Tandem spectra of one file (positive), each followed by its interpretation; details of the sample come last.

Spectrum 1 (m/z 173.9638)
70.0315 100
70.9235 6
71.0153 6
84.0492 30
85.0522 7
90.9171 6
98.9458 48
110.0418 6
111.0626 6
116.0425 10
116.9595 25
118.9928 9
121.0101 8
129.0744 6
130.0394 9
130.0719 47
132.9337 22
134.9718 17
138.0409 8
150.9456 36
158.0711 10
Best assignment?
Not annotated. RT = 0.1 min

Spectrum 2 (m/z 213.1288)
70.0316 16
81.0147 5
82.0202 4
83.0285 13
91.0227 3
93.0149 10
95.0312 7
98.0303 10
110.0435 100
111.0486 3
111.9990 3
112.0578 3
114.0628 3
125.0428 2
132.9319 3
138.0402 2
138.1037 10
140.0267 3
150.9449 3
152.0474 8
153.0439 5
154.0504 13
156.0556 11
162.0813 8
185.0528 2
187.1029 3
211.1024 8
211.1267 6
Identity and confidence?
Not annotated. RT = 3.7 min

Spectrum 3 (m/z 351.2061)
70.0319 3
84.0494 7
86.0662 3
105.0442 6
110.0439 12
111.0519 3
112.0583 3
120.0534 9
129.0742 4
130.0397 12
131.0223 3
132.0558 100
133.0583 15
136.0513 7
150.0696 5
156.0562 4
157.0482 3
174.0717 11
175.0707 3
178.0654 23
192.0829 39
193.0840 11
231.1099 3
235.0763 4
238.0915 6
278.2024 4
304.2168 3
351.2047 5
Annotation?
Small ions: 130.0397 C7H4N3+, 105.0442 C6H5N2+. RT = 4.0 min

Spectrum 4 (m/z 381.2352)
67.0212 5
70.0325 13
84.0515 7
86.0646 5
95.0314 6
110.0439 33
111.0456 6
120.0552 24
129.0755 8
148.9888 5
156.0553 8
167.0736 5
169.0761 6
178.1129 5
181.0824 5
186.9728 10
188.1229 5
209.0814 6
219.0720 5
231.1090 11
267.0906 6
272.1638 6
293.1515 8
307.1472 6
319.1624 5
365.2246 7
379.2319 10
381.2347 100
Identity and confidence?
Small ions: 156.0553 C9H6N3+. RT = 4.4 min

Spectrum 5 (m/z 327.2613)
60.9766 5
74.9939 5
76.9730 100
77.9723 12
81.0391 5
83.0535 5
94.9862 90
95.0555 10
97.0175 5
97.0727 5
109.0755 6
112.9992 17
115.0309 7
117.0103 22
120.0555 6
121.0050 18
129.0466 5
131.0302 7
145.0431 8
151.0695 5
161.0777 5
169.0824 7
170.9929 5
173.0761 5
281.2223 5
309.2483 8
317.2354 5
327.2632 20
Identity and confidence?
Small ions: 109.0755 C6H9N2+. RT = 5.3 min

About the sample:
Sample origin: Paenibacillus
Mass spectrometer: impact HD
Time: 48 h
Material: bacterial culture extract
Medium: Nutrient Broth
Study: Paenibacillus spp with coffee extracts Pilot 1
Tags: Paenibacillus, Coffee
Accession: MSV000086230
